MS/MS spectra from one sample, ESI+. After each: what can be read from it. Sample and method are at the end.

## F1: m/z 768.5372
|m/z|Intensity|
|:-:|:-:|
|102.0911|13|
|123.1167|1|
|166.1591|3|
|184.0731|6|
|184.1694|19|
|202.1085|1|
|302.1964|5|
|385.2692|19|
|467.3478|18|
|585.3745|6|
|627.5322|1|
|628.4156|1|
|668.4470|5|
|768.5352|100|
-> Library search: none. Formula: undetermined. Small ions: 166.1591 C11H20N+, 123.1167 C9H15+. It comes off at 10.3 min.

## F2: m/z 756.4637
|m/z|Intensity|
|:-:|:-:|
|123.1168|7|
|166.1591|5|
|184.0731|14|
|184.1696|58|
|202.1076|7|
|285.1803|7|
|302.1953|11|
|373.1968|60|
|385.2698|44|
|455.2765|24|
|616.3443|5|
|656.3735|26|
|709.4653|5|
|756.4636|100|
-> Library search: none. Formula: undetermined. Small ions: 166.1591 C11H20N+, 123.1168 C9H15+. It comes off at 10.0 min.

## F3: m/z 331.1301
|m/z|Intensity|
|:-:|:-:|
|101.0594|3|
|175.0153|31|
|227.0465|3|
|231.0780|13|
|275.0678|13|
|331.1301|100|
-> Best ion formula, uncertain: C15H24O6P+. (p = 0.50). It comes off at 9.9 min.
Fragment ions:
- 101.0594 C5H9O2+
- 175.0153 C6H8O4P+
- 227.0465 C10H12O4P+
- 231.0780 C10H16O4P+
- 275.0678 C11H16O6P+ (loss of C4H8)
- 331.1301 C15H24O6P+ (precursor)
Chance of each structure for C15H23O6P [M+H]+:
- CCCCOP(=O)(OCC1(CO)COC1)Oc1ccccc1 (in silico): 15%
- none of these: 85%

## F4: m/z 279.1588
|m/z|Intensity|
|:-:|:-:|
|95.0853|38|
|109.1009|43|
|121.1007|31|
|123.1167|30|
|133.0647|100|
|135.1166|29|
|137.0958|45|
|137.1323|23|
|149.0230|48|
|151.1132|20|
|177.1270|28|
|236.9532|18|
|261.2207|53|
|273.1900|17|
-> Ion C16H23O4+, likely [M+H]+ of C16H22O4; structure open. (p = 0.76). It comes off at 10.4 min.
Fragment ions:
- 95.0853 C7H11+
- 109.1009 C8H13+
- 121.1007 C9H13+
- 123.1167 C9H15+
- 133.0647 C9H9O+
- 135.1166 C10H15+
- 137.0958 C9H13O+
- 137.1323 C10H17+
- 149.0230 C8H5O3+
- 177.1270 C12H17O+

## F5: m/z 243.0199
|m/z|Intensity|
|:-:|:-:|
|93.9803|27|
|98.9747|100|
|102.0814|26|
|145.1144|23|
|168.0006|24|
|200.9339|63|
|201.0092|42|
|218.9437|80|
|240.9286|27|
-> Likely inorganic or metal-containing ion. (p = 0.80). It comes off at 10.3 min.

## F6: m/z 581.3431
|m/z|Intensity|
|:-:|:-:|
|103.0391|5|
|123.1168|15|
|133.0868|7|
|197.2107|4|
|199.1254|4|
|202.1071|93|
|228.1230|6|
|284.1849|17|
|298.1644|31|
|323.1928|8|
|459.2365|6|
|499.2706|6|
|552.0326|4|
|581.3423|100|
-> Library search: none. Formula: undetermined. Small ions: 133.0868 C6H13O3+, 123.1168 C9H15+, 103.0391 C4H7O3+. It comes off at 10.4 min.

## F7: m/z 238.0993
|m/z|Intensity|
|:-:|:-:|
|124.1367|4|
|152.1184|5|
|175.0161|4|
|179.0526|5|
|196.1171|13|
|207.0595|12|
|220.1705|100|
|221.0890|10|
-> Ion formula C13H17ClNO+; adduct and structure open. This scan alone may not settle the call. Much of the strong signal is not assigned to this ion. It comes off at 10.2 min.

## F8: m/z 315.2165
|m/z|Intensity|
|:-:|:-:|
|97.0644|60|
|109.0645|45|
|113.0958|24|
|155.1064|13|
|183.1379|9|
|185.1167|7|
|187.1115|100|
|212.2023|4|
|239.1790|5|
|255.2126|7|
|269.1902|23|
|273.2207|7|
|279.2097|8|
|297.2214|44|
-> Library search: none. Tentative formulas, best first: C17H31O5+, score 0.37. It comes off at 10.0 min.

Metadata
Organism: Papio anubis
Acquired on: LTQ Orbitrap Velos (Thermo Scientific)
Material: fetal cardiac tissue
Title: MetaboLights MTBLS426 - GNPS Sexual dimorphism in the fetal cardiac response to maternal nutrient restriction.
